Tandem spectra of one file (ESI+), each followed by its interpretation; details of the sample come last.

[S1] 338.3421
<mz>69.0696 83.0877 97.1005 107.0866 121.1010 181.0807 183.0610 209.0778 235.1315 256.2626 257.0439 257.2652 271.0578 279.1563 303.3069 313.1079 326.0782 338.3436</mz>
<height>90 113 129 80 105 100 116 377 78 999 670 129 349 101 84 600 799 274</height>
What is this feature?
C22H44NO+; most likely C22H43NO as [M+H]+. No structure assigned. Some main peaks are unassigned, so the spectrum may be mixed. Retention time: 405 s.

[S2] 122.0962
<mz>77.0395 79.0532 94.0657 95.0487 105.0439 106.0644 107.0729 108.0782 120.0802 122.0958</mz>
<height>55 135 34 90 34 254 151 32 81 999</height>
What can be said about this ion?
Neutral losses: C2H4 to 94.0657. C8H12N+; most likely C8H11N as [M+H]+. No structure assigned. Retention time: 414 s.
Chance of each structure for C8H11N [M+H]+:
21% 2,4,6-Trimethylpyridine, Cc1cc(C)nc(C)c1
4% 3,5-Xylidine, Cc1cc(C)cc(N)c1
3% 2,3-Xylidine, Cc1cccc(N)c1C
3% 2,4-Dimethylaniline, Cc1ccc(N)c(C)c1
69% other

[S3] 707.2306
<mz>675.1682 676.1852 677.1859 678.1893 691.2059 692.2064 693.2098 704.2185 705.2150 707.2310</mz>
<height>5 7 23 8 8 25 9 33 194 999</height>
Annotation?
Formula candidates: C32H39N2O16+ (score 0.14, explains 64%). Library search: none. Retention time: 422 s.

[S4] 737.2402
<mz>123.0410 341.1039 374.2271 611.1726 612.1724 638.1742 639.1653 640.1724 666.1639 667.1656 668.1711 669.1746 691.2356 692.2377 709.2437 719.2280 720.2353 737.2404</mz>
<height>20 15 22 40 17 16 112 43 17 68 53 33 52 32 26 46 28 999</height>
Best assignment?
Neutral losses: H2O to 719.2280, CO to 709.2437, C5H8 to 669.1746. Formula: undetermined. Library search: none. Retention time: 390 s.

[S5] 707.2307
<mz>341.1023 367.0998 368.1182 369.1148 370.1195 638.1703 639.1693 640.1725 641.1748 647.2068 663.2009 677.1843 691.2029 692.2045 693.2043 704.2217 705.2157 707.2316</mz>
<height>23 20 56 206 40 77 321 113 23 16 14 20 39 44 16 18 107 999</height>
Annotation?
Formula candidates: C32H39N2O16+ (score 0.65, explains 84%). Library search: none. Retention time: 415 s.

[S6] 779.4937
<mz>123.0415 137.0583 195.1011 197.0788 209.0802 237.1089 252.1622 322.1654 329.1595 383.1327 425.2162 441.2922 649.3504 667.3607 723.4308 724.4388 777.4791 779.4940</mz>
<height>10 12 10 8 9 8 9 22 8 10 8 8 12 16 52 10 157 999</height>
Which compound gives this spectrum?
Neutral losses: C4H8 to 723.4308. Tentative composition C43H71O12+. A better scan would help confirm this. Retention time: 425 s.

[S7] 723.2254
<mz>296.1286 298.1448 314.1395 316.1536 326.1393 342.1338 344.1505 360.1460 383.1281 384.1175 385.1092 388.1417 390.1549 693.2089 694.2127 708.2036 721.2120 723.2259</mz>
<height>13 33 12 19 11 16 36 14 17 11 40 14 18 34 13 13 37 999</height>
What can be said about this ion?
Formula: undetermined. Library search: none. Retention time: 404 s.

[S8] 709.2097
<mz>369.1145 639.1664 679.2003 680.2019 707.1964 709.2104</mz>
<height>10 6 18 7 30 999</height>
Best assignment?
Formula candidates: C40H37O10S+ (score 0.21, explains 85%); C34H38NaO15+ (score 0.11, explains 85%). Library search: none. Retention time: 393 s.

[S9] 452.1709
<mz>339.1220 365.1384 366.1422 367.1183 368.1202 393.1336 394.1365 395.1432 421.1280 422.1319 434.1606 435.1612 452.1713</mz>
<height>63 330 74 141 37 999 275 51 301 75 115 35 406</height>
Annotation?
Neutral losses: CH5N to 421.1280. Formula candidates: C20H31NNaO7S+ (score 0.16, explains 71%). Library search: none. Retention time: 392 s.

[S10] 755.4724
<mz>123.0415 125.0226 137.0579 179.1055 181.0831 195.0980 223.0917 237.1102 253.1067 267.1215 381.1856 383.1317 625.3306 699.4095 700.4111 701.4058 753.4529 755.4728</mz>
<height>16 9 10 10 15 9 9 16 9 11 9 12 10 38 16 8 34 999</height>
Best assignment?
Neutral losses: C4H8 to 699.4095. Fragments: 699.4095 C38H60NaO10+, 267.1215 C14H19O5+, 237.1102 C11H18NaO4+, 181.0831 C8H14NaO3+. Tentative composition C42H68NaO10+. Retention time: 426 s.

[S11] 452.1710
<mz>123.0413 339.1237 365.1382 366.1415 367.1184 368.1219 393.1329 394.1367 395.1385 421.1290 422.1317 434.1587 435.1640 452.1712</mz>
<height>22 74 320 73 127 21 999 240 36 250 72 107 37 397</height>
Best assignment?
Neutral losses: H2O to 434.1587. Formula: undetermined. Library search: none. Retention time: 386 s.

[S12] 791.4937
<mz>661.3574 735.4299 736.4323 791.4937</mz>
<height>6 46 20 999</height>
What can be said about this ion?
Neutral losses: C4H8 to 735.4299. Tentative composition C42H72NaO12+. A better scan would help confirm this. Retention time: 426 s.

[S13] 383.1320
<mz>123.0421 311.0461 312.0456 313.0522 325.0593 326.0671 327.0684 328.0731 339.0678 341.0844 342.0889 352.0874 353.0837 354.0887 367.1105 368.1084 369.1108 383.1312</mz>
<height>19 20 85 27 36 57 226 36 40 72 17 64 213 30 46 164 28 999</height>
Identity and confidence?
Neutral losses: C3H6 to 341.0844, C4H8 to 327.0684. Formula candidates: C16H24NaO9+ (score 0.15, explains 59%). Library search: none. Retention time: 425 s.

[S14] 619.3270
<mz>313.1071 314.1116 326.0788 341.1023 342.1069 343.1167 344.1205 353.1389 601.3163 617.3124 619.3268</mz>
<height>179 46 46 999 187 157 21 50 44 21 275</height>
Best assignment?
Formula candidates: C32H52NaO8S+ (score 0.12, explains 92%). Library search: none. Retention time: 404 s.

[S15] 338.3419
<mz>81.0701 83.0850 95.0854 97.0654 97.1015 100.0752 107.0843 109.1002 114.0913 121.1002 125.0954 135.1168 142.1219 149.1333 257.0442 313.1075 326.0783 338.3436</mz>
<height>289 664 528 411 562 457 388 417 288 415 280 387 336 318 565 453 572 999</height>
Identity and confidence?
Small ions: 135.1168 C10H15+, 97.1015 C7H13+, 95.0854 C7H11+, 83.0850 C6H11+, 81.0701 C6H9+. Formula: undetermined. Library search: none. Retention time: 413 s.

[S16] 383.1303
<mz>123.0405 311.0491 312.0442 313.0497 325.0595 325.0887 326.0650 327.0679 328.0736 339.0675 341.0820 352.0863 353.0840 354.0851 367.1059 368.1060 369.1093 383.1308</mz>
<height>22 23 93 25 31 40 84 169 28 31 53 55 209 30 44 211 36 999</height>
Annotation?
Neutral losses: CH5N to 352.0863, C3H6 to 341.0820, C4H8 to 327.0679. Formula candidates: C14H27N2O6S2+ (score 0.21, explains 67%). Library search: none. Retention time: 423 s.

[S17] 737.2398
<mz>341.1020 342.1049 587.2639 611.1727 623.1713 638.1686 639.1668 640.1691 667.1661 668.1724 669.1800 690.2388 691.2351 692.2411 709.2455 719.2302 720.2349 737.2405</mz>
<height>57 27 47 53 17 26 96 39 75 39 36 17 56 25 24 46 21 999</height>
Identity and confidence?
Formula candidates: C37H43N2O10P2+ (score 0.08, explains 93%). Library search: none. Retention time: 387 s.

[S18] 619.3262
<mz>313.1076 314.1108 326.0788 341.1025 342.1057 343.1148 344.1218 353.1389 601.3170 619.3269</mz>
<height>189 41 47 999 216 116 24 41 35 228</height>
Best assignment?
Formula candidates: C32H52NaO8S+ (score 0.15, explains 100%); C38H51O3S2+ (score 0.11, explains 100%); C35H48NaO8+ (score 0.08, explains 95%). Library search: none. Retention time: 406 s.

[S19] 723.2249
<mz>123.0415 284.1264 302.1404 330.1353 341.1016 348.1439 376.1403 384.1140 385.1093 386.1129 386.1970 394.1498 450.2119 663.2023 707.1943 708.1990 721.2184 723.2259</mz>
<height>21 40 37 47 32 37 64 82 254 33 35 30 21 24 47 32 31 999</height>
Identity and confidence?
Formula candidates: C32H39N2O17+ (score 0.14, explains 92%). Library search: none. Retention time: 397 s.

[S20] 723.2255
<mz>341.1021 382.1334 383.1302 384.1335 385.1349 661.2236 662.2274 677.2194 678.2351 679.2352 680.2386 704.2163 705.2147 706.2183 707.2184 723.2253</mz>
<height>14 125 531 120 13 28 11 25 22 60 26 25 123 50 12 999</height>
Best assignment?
Neutral losses: H2O to 705.2147, CO2 to 679.2352. Formula candidates: C32H38F2N4O11P+ (score 0.78, explains 86%); C43H36N2O7P+ (score 0.15, explains 84%). The first would be C32H37F2N4O11P as [M+H]+. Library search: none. Retention time: 421 s.

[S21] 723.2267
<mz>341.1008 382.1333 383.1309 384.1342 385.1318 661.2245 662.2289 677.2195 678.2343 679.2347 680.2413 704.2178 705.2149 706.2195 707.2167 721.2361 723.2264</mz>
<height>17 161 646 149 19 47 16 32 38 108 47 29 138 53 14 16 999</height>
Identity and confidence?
Neutral losses: H2O to 705.2149, CO2 to 679.2347. Formula candidates: C43H36N2O7P+ (score 0.10, explains 80%). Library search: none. Retention time: 426 s.

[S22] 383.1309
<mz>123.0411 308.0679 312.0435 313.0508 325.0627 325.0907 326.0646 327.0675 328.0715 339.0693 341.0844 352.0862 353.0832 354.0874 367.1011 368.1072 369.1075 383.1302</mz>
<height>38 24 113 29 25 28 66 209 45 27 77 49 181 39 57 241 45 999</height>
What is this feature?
Neutral losses: C4H8 to 327.0675. Formula candidates: C16H24NaO9+ (score 0.11, explains 59%). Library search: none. Retention time: 421 s.

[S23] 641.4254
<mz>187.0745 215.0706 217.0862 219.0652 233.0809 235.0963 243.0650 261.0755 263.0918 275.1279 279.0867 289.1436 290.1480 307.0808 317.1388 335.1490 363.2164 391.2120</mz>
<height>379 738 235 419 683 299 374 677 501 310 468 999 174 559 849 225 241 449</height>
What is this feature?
Tentative composition C35H61O10+. This ion alone may not settle the call. Retention time: 406 s.

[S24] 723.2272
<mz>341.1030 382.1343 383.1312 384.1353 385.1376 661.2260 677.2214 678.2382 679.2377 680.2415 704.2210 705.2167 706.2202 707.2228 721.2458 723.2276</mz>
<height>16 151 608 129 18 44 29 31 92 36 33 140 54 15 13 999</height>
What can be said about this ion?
Neutral losses: H2O to 705.2167, CO2 to 679.2377. Formula: undetermined. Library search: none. Retention time: 424 s.

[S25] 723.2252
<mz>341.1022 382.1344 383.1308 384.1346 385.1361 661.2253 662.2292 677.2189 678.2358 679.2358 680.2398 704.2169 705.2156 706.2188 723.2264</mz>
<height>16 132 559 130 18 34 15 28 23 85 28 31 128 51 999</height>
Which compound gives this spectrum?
Formula candidates: C32H39N2O17+ (score 0.52, explains 81%). The first would be C32H38N2O17 as [M+H]+. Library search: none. Retention time: 422 s.

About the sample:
Species: Penicillium janczewskii
Instrument: impact HD
Preparation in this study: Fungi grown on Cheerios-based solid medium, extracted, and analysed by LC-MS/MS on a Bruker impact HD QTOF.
Medium: Cheerios-based medium
Material: fungal culture extract
Project: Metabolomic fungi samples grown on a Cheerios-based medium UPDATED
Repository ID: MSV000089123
